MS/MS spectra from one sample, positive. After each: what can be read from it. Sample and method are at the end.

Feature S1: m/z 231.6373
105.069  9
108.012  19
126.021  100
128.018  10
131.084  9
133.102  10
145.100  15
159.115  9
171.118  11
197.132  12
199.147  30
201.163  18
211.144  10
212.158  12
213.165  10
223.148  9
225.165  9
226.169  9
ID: Formula: undetermined. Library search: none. Observed at 4.1 min.

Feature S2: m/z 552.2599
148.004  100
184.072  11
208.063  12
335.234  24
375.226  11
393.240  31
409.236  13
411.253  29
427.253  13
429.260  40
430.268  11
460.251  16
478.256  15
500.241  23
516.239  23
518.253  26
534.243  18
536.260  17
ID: Likely formula C26H43NO8S ([M+Na]+, ion C26H43NNaO8S+). Likely class: Steroids and steroid derivatives. Another ion of the same compound would help confirm this. Observed at 3.8 min.
Fragment ions: m/z 430.268 C24H39NaO5+•; m/z 429.260 C24H38NaO5+; m/z 427.253 C23H39O5S+; m/z 411.253 C21H40NaO4S+; m/z 335.234 C22H32NaO+; m/z 148.004 C2H7NNaO3S+

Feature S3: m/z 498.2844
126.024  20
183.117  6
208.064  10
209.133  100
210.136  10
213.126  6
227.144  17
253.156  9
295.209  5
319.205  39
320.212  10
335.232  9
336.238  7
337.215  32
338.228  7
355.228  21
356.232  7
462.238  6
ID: Ion formula probably C29H40NO6+. Observed at 3.7 min.
Fragment ions: m/z 355.228 C26H29N+•; m/z 319.205 C23H27O+; m/z 209.133 C16H17+; m/z 183.117 C14H15+

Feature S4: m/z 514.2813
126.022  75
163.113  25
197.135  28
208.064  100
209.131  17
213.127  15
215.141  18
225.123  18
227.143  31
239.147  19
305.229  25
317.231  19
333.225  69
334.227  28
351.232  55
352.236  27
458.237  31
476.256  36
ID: Likely formula C26H43NO7S ([M+H]+, ion C26H44NO7S+). A better scan would help confirm this. Observed at 3.6 min.
Fragment ions: m/z 351.232 C24H31O2+; m/z 333.225 C21H33OS+; m/z 317.231 C17H33O5+; m/z 305.229 C20H33S+; m/z 239.147 C14H23OS+; m/z 227.143 C16H19O+; m/z 213.127 C15H17O+; m/z 208.064 C7H14NO4S+; m/z 197.135 C12H21S+; m/z 126.022 C2H8NO3S+
Chance of each structure for C26H43NO7S [M+H]+: 7-oxo-taurodeoxycholate, CC(CCC(=O)NCCS(=O)(=O)O)C1CCC2C3C(=O)CC4CC(O)CCC4(C)C3CC(O)C12C (35%); not listed (65%)

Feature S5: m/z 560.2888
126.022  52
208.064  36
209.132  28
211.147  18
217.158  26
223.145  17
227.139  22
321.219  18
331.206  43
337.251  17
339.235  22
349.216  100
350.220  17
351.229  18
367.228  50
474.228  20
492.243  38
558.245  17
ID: Ion formula probably C27H46NO9S+. Observed at 3.9 min.
Fragment ions: m/z 492.243 C26H38NO6S+; m/z 474.228 C23H38O8S+•; m/z 349.216 C24H29O2+; m/z 339.235 C20H35O2S+; m/z 337.251 C24H33O+; m/z 331.206 C24H27O+; m/z 217.158 C15H21O+; m/z 209.132 C16H17+; m/z 208.064 C7H14NO4S+; m/z 126.022 C2H8NO3S+

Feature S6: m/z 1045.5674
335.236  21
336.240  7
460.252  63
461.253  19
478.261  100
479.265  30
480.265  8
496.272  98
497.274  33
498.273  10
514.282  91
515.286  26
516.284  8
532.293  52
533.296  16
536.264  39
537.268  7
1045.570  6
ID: Ion formula probably C52H89N2O15S2+. Another ion of the same compound would help confirm this. Observed at 3.9 min.
Fragment ions: m/z 1045.570 C52H89N2O15S2+ (precursor); m/z 498.273 C22H44NO9S+; m/z 496.272 C26H42NO6S+; m/z 460.252 C26H38NO4S+

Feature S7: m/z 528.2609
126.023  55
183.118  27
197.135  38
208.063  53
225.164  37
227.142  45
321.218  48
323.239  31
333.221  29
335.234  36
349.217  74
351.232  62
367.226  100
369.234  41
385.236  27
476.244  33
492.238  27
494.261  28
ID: Ion formula probably C26H42NO8S+. Likely class: Steroids and steroid derivatives. Observed at 3.5 min.
Fragment ions: m/z 476.244 C23H40O8S+•; m/z 385.236 C24H33O4+; m/z 369.234 C20H35NO3S+•; m/z 367.226 C24H31O3+; m/z 351.232 C24H31O2+; m/z 349.217 C24H29O2+; m/z 333.221 C24H29O+; m/z 225.164 C17H21+; m/z 208.063 C7H14NO4S+; m/z 183.118 C14H15+; m/z 126.023 C2H8NO3S+
Chance of each structure for C26H38O8S [M+NH4]+: CC(CCC(=O)OCCS(=O)(=O)O)C1CCC2C3C(=O)CC4CC(=O)CCC4(C)C3CC(=O)C12C (10%); not listed (90%)

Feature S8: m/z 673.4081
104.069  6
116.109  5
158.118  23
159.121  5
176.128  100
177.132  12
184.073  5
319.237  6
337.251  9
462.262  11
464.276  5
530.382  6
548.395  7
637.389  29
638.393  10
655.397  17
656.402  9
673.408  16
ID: Precursor loses H2O to 655.397, 2 H2O to 637.389. By mass alone: 158.118 C8H16NO2+. Formula: undetermined. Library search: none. Observed at 4.3 min.

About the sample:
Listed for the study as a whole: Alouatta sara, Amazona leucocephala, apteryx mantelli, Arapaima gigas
MS platform: maXis
Run details: extract: methanol, 6x diluted; method: Kinetex Polar C18, qTOF maXis, positive mode
Study: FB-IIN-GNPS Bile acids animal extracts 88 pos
Keywords: bile acids, animal extract
